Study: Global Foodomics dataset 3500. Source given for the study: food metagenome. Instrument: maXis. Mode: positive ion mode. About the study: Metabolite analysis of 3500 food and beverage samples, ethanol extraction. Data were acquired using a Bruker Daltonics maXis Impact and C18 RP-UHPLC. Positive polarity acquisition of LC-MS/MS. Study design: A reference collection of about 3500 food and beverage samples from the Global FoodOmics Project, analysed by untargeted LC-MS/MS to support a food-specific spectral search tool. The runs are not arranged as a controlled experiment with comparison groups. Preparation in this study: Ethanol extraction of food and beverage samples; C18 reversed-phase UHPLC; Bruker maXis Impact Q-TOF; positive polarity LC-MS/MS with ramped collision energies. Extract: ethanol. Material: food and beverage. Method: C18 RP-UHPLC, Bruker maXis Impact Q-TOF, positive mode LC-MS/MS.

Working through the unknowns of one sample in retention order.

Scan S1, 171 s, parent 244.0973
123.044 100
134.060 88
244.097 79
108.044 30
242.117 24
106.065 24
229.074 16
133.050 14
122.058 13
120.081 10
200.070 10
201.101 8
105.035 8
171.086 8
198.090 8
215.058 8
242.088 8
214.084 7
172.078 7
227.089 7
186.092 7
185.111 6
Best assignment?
Likely formula C14H13NO3 ([M+H]+, ion C14H14NO3+). This scan alone may not settle the call.
Annotated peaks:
- 106.065 C7H8N+ (loss of C7H6O3)
- 108.044 C6H6NO+ (loss of C8H8O2)
- 120.081 C8H10N+ (loss of C6H4O3)
- 123.044 C7H7O2+ (loss of C7H7NO)
- 134.060 C8H8NO+ (loss of C6H6O2)
- 186.092 C12H12NO+ (loss of C2H2O2)
- 200.070 C12H10NO2+ (loss of C2H4O)
- 229.074 C13H11NO3+•
- 244.097 precursor

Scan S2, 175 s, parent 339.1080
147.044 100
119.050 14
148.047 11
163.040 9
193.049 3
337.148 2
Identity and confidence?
Tentatively 4-P-Coumaroylquinic acid, O=C(C=Cc1ccc(O)cc1)OC1C(O)CC(O)(C(=O)O)CC1O or a related isomer (C16H18O8, [M+H]+).
Candidates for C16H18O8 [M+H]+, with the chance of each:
- O=C(C=Cc1ccc(O)cc1)OC1CC(O)(C(=O)O)CC(O)C1O (0.30)
- 4-P-Coumaroylquinic acid, O=C(C=Cc1ccc(O)cc1)OC1C(O)CC(O)(C(=O)O)CC1O (0.12)
- not listed (0.58)
Annotated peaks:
- 119.050 C8H7O+
- 147.044 C9H7O2+ (loss of C7H12O6)
- 163.040 C9H7O3+ (loss of C7H12O5)

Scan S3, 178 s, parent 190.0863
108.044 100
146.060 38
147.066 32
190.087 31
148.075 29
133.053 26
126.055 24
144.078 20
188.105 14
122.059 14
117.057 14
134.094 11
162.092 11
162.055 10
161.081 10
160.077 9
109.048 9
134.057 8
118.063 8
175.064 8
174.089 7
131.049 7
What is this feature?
Ion formula C11H12NO2+; adduct and structure open. This scan alone may not settle the call.
Annotated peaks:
- 108.044 C6H6NO+ (loss of C5H6O)
- 117.057 C8H7N+•
- 122.059 C7H8NO+ (loss of C4H4O)
- 126.055 C6H8NO2+ (loss of C5H4)
- 131.049 C9H7O+ (loss of C2H5NO)
- 146.060 C9H8NO+ (loss of C2H4O)
- 148.075 C9H10NO+ (loss of C2H2O)
- 162.055 C9H8NO2+ (loss of C2H4)
- 190.087 precursor

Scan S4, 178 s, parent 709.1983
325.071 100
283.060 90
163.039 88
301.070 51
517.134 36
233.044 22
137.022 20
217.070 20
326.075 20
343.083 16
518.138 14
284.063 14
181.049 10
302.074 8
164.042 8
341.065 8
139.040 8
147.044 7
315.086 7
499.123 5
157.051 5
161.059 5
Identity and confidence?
Likely formula C32H36O18 ([M+H]+, ion C32H37O18+).
Annotated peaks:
- 147.044 C9H7O2+
- 161.059 C10H9O2+
- 163.039 C9H7O3+
- 181.049 C9H9O4+
- 217.070 C9H13O6+
- 233.044 C12H9O5+
- 283.060 C16H11O5+
- 301.070 C16H13O6+
- 315.086 C17H15O6+
- 325.071 C18H13O6+
- 341.065 C18H13O7+
- 499.123 C25H23O11+
- 517.134 C25H25O12+ (loss of C7H12O6)

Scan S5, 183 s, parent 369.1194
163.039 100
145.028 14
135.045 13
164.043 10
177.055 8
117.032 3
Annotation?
Likely formula C17H20O9 ([M+H]+, ion C17H21O9+). Likely class: Cinnamic acids and derivatives.
Candidates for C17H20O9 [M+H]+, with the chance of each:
- Methyl chlorogenate, COC(=O)C1(O)CC(O)C(O)C(OC(=O)C=Cc2ccc(O)c(O)c2)C1 (0.30)
- Methyl-4-O-caffeoylquinate, COC(=O)C1(O)CC(O)C(OC(=O)C=Cc2ccc(O)c(O)c2)C(O)C1 (0.11)
- 3-O-caffeoyl-1-methylquinic acid, COC1(C(=O)O)CC(O)C(O)C(OC(=O)C=Cc2ccc(O)c(O)c2)C1 (0.07)
- COC1(C(=O)O)CC(O)C(OC(=O)C=Cc2ccc(O)c(O)c2)C(O)C1 (0.03)
- COC1(C(=O)O)CCC(OC(=O)C=Cc2ccc(O)c(O)c2)C(O)C1O (0.03)
- not listed (0.46)
Annotated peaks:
- 135.045 C8H7O2+
- 145.028 C9H5O2+
- 163.039 C9H7O3+
- 177.055 C10H9O3+ (loss of C7H12O6)

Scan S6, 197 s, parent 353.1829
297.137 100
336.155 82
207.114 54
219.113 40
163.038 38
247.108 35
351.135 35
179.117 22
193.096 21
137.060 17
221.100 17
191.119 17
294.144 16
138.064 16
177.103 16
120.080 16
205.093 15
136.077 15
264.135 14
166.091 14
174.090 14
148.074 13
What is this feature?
Mass differences fit NH3 to 336.155. By mass alone: 137.060 C8H9O2+, 120.080 C8H10N+. Commonly read as 120.080 (phenylalanine immonium), though other structures fit. Ranked ion formulas (unconfirmed): C19H26N2NaO3+, score 0.09.

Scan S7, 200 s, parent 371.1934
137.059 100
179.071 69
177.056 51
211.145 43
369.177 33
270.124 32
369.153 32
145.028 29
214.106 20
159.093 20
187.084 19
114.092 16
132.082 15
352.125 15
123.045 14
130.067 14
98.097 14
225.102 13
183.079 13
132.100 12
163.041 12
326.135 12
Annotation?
Ion formula probably C16H27N4O6+. This scan alone may not settle the call.
Annotated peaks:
- 98.097 C6H12N+
- 114.092 C6H12NO+
- 123.045 C7H7O2+
- 137.059 C8H9O2+
- 145.028 C9H5O2+
- 179.071 C10H11O3+ (loss of C6H16N4O3)
- 183.079 C11H9N3+•
- 211.145 C11H19N2O2+ (loss of C5H8N2O4)
- 225.102 C14H13N2O+ (loss of C2H14N2O5)
- 270.124 C15H16N3O2+ (loss of CH11NO4)
- 326.135 C14H20N3O6+ (loss of C2H7N)

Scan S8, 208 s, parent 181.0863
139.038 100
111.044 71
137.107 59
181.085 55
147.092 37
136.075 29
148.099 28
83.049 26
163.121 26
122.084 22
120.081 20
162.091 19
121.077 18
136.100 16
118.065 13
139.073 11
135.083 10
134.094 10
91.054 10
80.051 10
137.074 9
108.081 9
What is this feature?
Mass differences fit C3H6 to 139.038. By mass alone: 120.081 C8H10N+, 118.065 C8H8N+, 111.044 C6H7O2+, 108.081 C7H10N+, 91.054 C7H7+. Commonly read as 120.081 (phenylalanine immonium), though other structures fit.

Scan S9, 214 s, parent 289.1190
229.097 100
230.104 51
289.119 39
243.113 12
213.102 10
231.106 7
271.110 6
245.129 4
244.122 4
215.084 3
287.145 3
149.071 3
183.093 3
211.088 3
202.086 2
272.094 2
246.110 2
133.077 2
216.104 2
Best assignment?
Likely formula C15H16N2O4 ([M+H]+, ion C15H17N2O4+).
Annotated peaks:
- 213.102 C13H13N2O+ (loss of C2H4O3)
- 229.097 C13H13N2O2+ (loss of C2H4O2)
- 230.104 C13H14N2O2+•
- 243.113 C14H15N2O2+ (loss of CH2O2)
- 245.129 C14H17N2O2+ (loss of CO2)
- 289.119 precursor

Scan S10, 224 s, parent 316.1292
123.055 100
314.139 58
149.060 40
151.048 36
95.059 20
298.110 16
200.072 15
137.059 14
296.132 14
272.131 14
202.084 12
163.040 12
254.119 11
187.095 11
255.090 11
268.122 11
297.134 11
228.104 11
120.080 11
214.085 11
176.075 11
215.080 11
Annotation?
Likely formula C16H17N3O4 ([M+H]+, ion C16H18N3O4+).

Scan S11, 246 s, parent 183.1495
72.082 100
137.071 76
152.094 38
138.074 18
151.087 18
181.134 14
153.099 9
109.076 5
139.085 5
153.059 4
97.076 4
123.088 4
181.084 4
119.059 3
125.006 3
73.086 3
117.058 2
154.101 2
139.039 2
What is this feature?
By mass alone: 109.076 C6H9N2+, 72.082 C4H10N+.

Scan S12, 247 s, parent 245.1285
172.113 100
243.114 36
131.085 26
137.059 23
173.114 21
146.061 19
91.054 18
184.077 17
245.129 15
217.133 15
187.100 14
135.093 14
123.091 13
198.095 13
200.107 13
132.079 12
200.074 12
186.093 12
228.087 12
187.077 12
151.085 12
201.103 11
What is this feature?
Ion formula probably C14H17N2O2+.

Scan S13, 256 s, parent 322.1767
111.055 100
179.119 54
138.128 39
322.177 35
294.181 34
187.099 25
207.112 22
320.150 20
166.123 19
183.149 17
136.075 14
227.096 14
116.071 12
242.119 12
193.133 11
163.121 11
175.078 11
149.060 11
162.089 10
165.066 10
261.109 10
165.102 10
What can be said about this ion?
Ion formula probably C16H24N3O4+.
Annotated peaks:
- 111.055 C5H7N2O+
- 116.071 C5H10NO2+
- 136.075 C8H10NO+ (loss of C8H14N2O3)
- 138.128 C9H16N+ (loss of C7H8N2O4)
- 149.060 C9H9O2+ (loss of C7H15N3O2)
- 165.066 C8H9N2O2+ (loss of C8H15NO2)
- 165.102 C9H13N2O+ (loss of C7H11NO3)
- 166.123 C10H16NO+ (loss of C6H8N2O3)
- 179.119 C10H15N2O+ (loss of C6H9NO3)
- 183.149 C10H19N2O+ (loss of C6H5NO3)
- 187.099 C12H13NO+•
- 193.133 C11H17N2O+ (loss of C5H7NO3)
- 207.112 C11H15N2O2+ (loss of C5H9NO2)
- 261.109 C13H15N3O3+•
- 294.181 C15H24N3O3+ (loss of CO)
- 322.177 precursor

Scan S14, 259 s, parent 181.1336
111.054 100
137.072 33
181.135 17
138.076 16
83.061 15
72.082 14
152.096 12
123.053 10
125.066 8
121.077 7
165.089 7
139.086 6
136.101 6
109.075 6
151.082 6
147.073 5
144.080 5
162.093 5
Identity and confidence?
Ion formula probably C10H17N2O+. The call may need more than this one scan.
Candidates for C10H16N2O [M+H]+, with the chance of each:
- 5,6-dimethyl-3-(2-methylpropyl)-1H-pyrazin-2-one, Cc1nc(CC(C)C)c(=O)[nH]c1C (0.07)
- 1,6-dimethyl-3-(2-methylpropyl)pyrazin-2-one, Cc1cnc(CC(C)C)c(=O)n1C (0.03)
- not listed (0.90)
Annotated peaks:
- 83.061 C4H7N2+ (loss of C6H10O)
- 109.075 C6H9N2+ (loss of C4H8O)
- 111.054 C5H7N2O+ (loss of C5H10)
- 139.086 C7H11N2O+ (loss of C3H6)
- 181.135 precursor

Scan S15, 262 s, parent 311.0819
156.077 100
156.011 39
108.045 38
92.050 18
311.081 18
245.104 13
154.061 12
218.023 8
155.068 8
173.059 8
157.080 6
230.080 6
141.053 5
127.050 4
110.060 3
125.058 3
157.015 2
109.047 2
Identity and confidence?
[M+H]+ of C12H14N4O4S, probably Sulfadimethoxine, COc1cc(NS(=O)(=O)c2ccc(N)cc2)nc(OC)n1.
Candidates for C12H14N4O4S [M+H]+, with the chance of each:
- Sulfadimethoxine, COc1cc(NS(=O)(=O)c2ccc(N)cc2)nc(OC)n1 (0.79)
- sulphamoprine, COc1cc(OC)nc(NS(=O)(=O)c2ccc(N)cc2)n1 (0.09)
- Sulfadoxine, COc1ncnc(NS(=O)(=O)c2ccc(N)cc2)c1OC (0.05)
- not listed (0.07)
Annotated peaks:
- 92.050 C6H6N+ from *c1ccc(N)cc1
- 108.045 C6H6NO+
- 154.061 C6H8N3O2+ from *Nc1cc(OC)nc(OC)n1
- 156.011 C6H6NO2S+ from *S(=O)(=O)c1ccc(N)cc1
- 156.077 C6H10N3O2+ from *Nc1cc(OC)nc(OC)n1
- 218.023 C6H8N3O4S+ from *S(=O)(=O)Nc1cc(OC)nc(OC)n1
- 245.104 C12H13N4O2+ (loss of H2O2S)
- 311.081 precursor

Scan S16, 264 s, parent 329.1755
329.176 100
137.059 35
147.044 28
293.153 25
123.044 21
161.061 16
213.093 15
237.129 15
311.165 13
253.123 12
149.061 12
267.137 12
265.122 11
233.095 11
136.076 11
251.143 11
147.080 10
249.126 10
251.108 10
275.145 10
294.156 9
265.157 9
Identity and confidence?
Likely formula C20H24O4 ([M+H]+, ion C20H25O4+).
Annotated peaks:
- 123.044 C7H7O2+
- 137.059 C8H9O2+ (loss of C12H16O2)
- 147.044 C9H7O2+ (loss of C11H18O2)
- 147.080 C10H11O+ (loss of C10H14O3)
- 149.061 C9H9O2+ (loss of C11H16O2)
- 233.095 C17H13O+ (loss of C3H12O3)
- 249.126 C18H17O+ (loss of C2H8O3)
- 251.143 C18H19O+ (loss of C2H6O3)
- 253.123 C17H17O2+ (loss of C3H8O2)
- 265.122 C18H17O2+ (loss of C2H8O2)
- 265.157 C19H21O+ (loss of CH2O2 + H2O)
- 267.137 C18H19O2+ (loss of C2H6O2)
- 293.153 C20H21O2+ (loss of 2 H2O)
- 311.165 C20H23O3+ (loss of H2O)

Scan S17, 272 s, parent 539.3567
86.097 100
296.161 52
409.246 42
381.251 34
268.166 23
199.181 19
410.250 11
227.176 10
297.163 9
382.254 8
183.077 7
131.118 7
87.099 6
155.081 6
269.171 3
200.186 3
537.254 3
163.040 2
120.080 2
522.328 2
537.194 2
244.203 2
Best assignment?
By mass alone: 86.097 C5H12N+. Commonly read as 86.097 (leucine or isoleucine immonium), though other structures fit.

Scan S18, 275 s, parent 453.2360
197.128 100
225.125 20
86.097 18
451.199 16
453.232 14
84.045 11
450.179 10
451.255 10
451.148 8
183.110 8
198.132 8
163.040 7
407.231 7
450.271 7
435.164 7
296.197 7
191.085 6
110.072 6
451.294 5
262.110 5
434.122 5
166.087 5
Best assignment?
By mass alone: 166.087 C9H12NO2+, 86.097 C5H12N+. Commonly read as 86.097 (leucine or isoleucine immonium), though other structures fit.

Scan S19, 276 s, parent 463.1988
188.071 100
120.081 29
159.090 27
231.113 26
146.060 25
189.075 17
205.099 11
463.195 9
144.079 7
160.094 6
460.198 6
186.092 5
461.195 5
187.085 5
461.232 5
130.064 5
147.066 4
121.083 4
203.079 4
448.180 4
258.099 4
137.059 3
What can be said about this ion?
Likely formula C25H26N4O5 ([M+H]+, ion C25H27N4O5+). Likely class: Carboxylic acids and derivatives.
Candidates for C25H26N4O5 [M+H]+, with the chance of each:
- O=C1CCC(C(=O)NC(Cc2ccccc2)C(=O)NC(Cc2c[nH]c3ccccc23)C(=O)O)N1 (in silico) (0.18)
- O=C(CCC1NC(=O)C(Cc2ccccc2)NC1=O)NC(Cc1c[nH]c2ccccc12)C(=O)O (0.10)
- not listed (0.72)
Annotated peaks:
- 120.081 C8H10N+
- 130.064 C9H8N+
- 146.060 C9H8NO+
- 186.092 C12H12NO+
- 187.085 C11H11N2O+
- 188.071 C11H10NO2+
- 231.113 C13H15N2O2+
- 463.195 precursor

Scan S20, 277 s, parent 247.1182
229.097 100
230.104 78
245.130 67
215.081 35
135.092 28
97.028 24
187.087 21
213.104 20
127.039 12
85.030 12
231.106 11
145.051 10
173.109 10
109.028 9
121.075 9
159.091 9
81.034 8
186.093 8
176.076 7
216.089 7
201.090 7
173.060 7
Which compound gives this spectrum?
By mass alone: 159.091 C10H11N2+, 135.092 C8H11N2+, 127.039 C6H7O3+, 121.075 C7H9N2+, 81.034 C5H5O+.

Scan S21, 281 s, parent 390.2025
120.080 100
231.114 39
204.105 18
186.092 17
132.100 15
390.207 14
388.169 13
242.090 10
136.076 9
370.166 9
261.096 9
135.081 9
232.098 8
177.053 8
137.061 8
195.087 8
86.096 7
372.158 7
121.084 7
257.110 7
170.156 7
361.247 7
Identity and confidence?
Ion formula probably C20H28N3O5+.
Annotated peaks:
- 86.096 C5H12N+
- 120.080 C8H10N+
- 135.081 C9H11O+
- 136.076 C8H10NO+
- 186.092 C12H12NO+
- 231.114 C13H15N2O2+ (loss of C7H13NO3)
- 232.098 C13H14NO3+ (loss of C7H14N2O2)

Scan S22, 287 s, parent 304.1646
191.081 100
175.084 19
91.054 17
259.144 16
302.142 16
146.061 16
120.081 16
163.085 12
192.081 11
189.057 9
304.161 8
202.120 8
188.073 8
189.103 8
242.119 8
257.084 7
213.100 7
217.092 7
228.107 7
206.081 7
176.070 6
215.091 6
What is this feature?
By mass alone: 120.081 C8H10N+, 91.054 C7H7+. Commonly read as 120.081 (phenylalanine immonium), 91.054 (benzyl or tropylium), though other structures fit.
